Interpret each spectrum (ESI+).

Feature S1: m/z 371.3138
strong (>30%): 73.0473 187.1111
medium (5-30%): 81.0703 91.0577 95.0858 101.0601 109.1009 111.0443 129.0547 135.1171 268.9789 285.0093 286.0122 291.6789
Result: Tentative composition C22H43O4+. Eluted at 10.0 min.

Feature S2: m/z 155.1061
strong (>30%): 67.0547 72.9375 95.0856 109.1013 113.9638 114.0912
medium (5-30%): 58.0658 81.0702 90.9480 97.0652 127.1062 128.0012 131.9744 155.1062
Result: Ion C9H15O2+, likely [M+H]+ of C9H14O2; structure open. Some main peaks are unassigned, so the spectrum may be mixed. Eluted at 10.3 min.

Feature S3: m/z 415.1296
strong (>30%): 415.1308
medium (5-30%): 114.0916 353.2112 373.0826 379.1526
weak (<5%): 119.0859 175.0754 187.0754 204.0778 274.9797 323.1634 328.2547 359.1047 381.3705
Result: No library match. Formula: undetermined. Fragments with one fitting formula: 119.0859 C9H11+, 114.0916 C6H12NO+. Eluted at 10.4 min.

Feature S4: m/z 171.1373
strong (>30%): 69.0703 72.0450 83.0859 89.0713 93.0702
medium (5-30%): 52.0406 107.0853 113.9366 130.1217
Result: Ion C10H19O2+, likely [M+H]+ of C10H18O2; structure open. Eluted at 10.8 min.

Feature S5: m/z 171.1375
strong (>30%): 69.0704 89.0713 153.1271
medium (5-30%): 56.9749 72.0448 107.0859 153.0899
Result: Ion C10H19O2+, likely [M+H]+ of C10H18O2; structure open. Eluted at 11.6 min.

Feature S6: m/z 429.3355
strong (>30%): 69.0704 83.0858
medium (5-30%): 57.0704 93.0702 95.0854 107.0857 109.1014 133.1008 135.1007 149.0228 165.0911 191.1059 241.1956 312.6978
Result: Tentatively Ergosterol peroxide, CC(C)C(C)C=CC(C)C1CCC2C1(C)CCC1C23C=CC2(CC(O)CCC12C)OO3 (C28H44O3, [M+H]+). Likely class: Steroids and steroid derivatives. Eluted at 11.6 min.
Possible structures for C28H44O3 [M+H]+ (probability): Ergosterol peroxide, CC(C)C(C)C=CC(C)C1CCC2C1(C)CCC1C23C=CC2(CC(O)CCC12C)OO3: 0.56; 3beta,5alpha-dihydroxyergosta-7,22-dien-6-one, CC(C)C(C)C=CC(C)C1CCC2C3=CC(=O)C4(O)CC(O)CCC4(C)C3CCC21C: 0.08; CC(C)C(C)C=CC(C)C1CCC2C3C4=CC5(CC(O)CCC5(C)C3CCC12C)OO4: 0.06; CC1=C(C2C=C3C(CCC4(C)C3CCC4C(C)C=CC(C)C(C)C)OO2)CC(O)CC1: 0.04; none of these: 0.26

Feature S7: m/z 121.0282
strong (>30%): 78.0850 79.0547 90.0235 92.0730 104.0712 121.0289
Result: Tentative composition C7H5O2+. Possibly formed in the source. Some main peaks are unassigned, so the spectrum may be mixed. Eluted at 11.7 min.

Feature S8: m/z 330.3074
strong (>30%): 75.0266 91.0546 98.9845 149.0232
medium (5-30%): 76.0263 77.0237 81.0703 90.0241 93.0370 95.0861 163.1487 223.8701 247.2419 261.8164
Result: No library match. Formula: undetermined. Fragments with one fitting formula: 95.0861 C7H11+, 91.0546 C7H7+, 77.0237 C2H5O3+. Eluted at 11.8 min.

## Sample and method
Listed for the study as a whole: Bacteria, Fungi
Instrument: Q Exactive Plus
Material: building material coupon swab
Setting: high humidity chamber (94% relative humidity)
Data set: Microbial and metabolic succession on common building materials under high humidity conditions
